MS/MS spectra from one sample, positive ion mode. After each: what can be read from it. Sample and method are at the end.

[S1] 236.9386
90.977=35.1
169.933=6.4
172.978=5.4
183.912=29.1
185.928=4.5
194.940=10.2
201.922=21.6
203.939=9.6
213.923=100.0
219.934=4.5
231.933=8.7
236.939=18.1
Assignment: Likely inorganic or metal-containing ion. RT = 2.5 min

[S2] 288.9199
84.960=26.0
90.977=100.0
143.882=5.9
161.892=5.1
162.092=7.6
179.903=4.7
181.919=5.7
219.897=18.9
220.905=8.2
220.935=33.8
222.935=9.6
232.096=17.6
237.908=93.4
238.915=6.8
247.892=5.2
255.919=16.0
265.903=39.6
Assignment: Likely inorganic or metal-containing ion. RT = 2.5 min

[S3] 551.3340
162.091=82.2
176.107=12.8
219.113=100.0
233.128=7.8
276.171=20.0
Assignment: [2M+H]+ of C15H21N3O2, probably Physostigmine, CNC(=O)Oc1ccc2c(c1)C1(C)CCN(C)C1N2C. Another ion of the same compound would help confirm this. RT = 2.6 min

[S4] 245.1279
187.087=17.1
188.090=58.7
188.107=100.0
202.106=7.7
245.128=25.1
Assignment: C14H17N2O2+; most likely C14H16N2O2 as [M+H]+. No structure assigned. A better scan would help confirm this. RT = 2.6 min.
Candidates for C14H16N2O2 [M+H]+, with the chance of each: cyclo(L-Phe-D-Pro), O=C1NC(Cc2ccccc2)C(=O)N2CCCC12 26%; something else 74%

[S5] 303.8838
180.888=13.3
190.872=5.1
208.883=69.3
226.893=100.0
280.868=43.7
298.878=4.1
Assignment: Likely inorganic or metal-containing ion. RT = 2.6 min

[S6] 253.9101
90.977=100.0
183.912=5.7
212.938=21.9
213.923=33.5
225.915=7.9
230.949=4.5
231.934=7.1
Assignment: Likely inorganic or metal-containing ion. RT = 2.6 min

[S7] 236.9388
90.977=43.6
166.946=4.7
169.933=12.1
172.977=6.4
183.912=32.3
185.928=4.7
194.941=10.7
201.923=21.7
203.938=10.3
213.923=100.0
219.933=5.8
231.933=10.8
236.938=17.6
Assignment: Likely inorganic or metal-containing ion. RT = 2.6 min

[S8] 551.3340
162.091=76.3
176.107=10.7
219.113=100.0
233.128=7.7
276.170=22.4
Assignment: [2M+H]+ of C15H21N3O2, probably Physostigmine, CNC(=O)Oc1ccc2c(c1)C1(C)CCN(C)C1N2C. Another ion of the same compound would help confirm this. RT = 2.6 min

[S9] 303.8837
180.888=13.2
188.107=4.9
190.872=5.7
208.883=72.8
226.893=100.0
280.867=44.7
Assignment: Likely inorganic or metal-containing ion. RT = 2.7 min

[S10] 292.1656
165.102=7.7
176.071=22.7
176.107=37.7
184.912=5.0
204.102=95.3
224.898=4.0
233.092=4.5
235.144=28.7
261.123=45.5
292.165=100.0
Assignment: Mass differences fit CH5N to 261.123. Composition C15H22N3O3+; not identified further. Class: Indoles and derivatives. A better scan would help confirm this. RT = 2.8 min

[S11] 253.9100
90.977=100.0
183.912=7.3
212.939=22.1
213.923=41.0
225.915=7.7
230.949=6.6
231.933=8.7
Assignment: Likely inorganic or metal-containing ion. RT = 2.8 min

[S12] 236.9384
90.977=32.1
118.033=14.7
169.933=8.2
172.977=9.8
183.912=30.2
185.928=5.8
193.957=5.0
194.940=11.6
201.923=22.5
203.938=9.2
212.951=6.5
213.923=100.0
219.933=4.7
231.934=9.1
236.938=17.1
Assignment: Likely inorganic or metal-containing ion. RT = 2.8 min

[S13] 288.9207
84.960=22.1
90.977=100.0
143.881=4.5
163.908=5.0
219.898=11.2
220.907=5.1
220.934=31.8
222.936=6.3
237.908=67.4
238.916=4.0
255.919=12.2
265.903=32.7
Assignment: Likely inorganic or metal-containing ion. RT = 2.8 min

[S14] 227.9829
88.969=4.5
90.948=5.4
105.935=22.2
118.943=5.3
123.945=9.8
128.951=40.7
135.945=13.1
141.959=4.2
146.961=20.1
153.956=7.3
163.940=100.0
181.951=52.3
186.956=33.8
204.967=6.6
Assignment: Likely inorganic or metal-containing ion. RT = 2.8 min

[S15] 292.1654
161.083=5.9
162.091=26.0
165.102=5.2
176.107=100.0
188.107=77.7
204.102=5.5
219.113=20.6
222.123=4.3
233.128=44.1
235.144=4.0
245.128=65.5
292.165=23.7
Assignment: Main product ions: 188.107 C12H14NO+, 176.107 C11H14NO+. Tentatively Eseridine, CNC(=O)Oc1ccc2c(c1)C1(C)CCN(C)OC1N2C (C15H21N3O3, [M+H]+). Class: Indoles and derivatives. RT = 2.8 min.
Candidates, with the chance of each: Eseridine, CNC(=O)Oc1ccc2c(c1)C1(C)CCN(C)OC1N2C as [M+H]+ 61%; CNC(=O)Oc1ccc2c(c1)C1(C)CC[N+](C)(O)C1N2C as [M]+ 14%; CNC(=O)Oc1ccc2c(c1)N(C)C1(C)ON(C)CCC21 as [M+H]+ 9%; something else 16%

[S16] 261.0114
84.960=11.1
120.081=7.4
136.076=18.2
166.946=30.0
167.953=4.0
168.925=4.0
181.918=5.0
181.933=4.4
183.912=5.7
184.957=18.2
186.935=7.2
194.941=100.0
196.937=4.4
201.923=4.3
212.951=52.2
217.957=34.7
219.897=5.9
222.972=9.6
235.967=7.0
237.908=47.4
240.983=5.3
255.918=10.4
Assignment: Likely inorganic or metal-containing ion. RT = 2.9 min

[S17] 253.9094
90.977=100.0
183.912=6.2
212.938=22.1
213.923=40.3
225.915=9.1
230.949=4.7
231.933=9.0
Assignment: Likely inorganic or metal-containing ion. RT = 2.9 min

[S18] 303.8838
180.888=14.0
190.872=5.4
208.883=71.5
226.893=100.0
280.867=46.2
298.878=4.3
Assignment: Likely inorganic or metal-containing ion. RT = 2.9 min

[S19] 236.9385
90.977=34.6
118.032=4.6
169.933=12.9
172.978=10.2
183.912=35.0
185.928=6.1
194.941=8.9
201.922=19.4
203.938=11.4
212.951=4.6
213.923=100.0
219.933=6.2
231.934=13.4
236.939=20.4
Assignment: Likely inorganic or metal-containing ion. RT = 2.9 min

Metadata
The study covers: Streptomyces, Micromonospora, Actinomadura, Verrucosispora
Acquired on: Q Exactive
Preparation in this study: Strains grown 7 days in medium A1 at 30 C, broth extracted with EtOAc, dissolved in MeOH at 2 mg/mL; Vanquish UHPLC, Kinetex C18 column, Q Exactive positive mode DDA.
Extract: ethyl acetate
Method: Q Exactive, C18, positive mode
Medium: medium A1
Time: 7 days
Material: bacterial culture crude extract
Strain: PTE-066
Data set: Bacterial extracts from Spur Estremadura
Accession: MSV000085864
